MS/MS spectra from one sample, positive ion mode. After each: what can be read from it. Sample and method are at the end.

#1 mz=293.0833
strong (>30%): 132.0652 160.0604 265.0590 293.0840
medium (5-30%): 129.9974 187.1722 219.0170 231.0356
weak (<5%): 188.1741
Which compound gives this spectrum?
No confident formula. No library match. RT 0.3 min.

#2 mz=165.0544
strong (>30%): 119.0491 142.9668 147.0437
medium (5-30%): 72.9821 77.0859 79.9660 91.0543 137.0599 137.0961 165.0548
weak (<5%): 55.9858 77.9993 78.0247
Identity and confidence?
Ion formula C9H9O3+; adduct and structure open. This scan alone may not settle the call. RT 1.4 min.
Annotated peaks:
  m/z 165.0548 C9H9O3+ (precursor)
  m/z 147.0437 C9H7O2+ (H2O lost)
  m/z 137.0599 C8H9O2+ (CO lost)
  m/z 119.0491 C8H7O+ (CH2O2 lost)
  m/z 91.0543 C7H7+ (C2H2O3 lost)

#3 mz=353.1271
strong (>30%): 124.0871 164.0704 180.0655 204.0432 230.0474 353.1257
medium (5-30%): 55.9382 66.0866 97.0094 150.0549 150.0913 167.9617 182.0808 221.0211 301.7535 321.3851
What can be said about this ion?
Likely formula C15H20N4O4S ([M+H]+, ion C15H21N4O4S+). Class: Benzene and substituted derivatives. RT 2.9 min.
Structure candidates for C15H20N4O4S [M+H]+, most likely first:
  Cc1cc(C)nc(NS(=O)(=O)c2ccc(NCC(O)CO)cc2)n1 (48%)
  Cc1cc(NS(=O)(=O)c2ccc(NCC(O)CO)cc2)nc(C)n1 (19%)
  something else (33%)
Annotated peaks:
  m/z 353.1257 C15H21N4O4S+ (precursor)
  m/z 230.0474 C9H12NO4S+
  m/z 204.0432 C6H10N3O3S+
  m/z 182.0808 C9H12NO3+
  m/z 180.0655 C9H10NO3+
  m/z 164.0704 C9H10NO2+
  m/z 150.0913 C9H12NO+
  m/z 150.0549 C8H8NO2+
  m/z 124.0871 C6H10N3+

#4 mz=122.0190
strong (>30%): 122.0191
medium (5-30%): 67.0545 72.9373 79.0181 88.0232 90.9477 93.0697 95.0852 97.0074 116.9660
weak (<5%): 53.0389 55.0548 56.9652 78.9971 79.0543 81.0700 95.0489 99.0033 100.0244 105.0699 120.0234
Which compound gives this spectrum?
No confident formula. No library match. RT 3.0 min.

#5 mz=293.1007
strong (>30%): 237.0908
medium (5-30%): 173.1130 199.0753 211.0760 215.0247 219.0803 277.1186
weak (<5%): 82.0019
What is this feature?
Ion formula C15H17O6+; adduct and structure open. This scan alone may not settle the call. Some main peaks are unassigned, so the spectrum may be mixed. RT 3.4 min.

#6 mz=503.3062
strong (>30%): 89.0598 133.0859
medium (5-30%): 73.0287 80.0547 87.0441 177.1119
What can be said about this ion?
Likely undecaethylene glycol, OCCOCCOCCOCCOCCOCCOCCOCCOCCOCCOCCO (C22H46O12, [M+H]+). Class: Organooxygen compounds. RT 4.9 min.
Structure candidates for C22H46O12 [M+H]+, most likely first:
  undecaethylene glycol, OCCOCCOCCOCCOCCOCCOCCOCCOCCOCCOCCO (84%)
  something else (16%)
Annotated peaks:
  m/z 177.1119 C8H17O4+
  m/z 133.0859 C6H13O3+
  m/z 89.0598 C4H9O2+
  m/z 87.0441 C4H7O2+
  m/z 73.0287 C3H5O2+

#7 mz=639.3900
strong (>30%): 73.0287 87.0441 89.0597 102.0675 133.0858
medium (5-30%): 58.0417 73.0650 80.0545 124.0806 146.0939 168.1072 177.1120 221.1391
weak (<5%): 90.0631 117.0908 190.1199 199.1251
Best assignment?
Small ions: 133.0858 C6H13O3+, 89.0597 C4H9O2+, 87.0441 C4H7O2+, 73.0650 C4H9O+, 73.0287 C3H5O2+. Commonly read as 133.0858 (polyethylene glycol unit), 89.0597 (polyethylene glycol unit), though other structures fit. No confident formula. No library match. RT 5.0 min.

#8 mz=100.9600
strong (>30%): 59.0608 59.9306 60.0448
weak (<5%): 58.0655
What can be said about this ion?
No confident formula. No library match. RT 8.4 min.

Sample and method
Organism or sample type: Homo sapiens
MS platform: Q Exactive
Method: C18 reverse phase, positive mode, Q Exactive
Treatment: baseline (normal sleep)
Time: visit 1
Extract: ethanol-water (9:1)
Material: stool
Title: ONR Primary - Stool
Tags: metabolomics, GNPS, Humans, Sleep
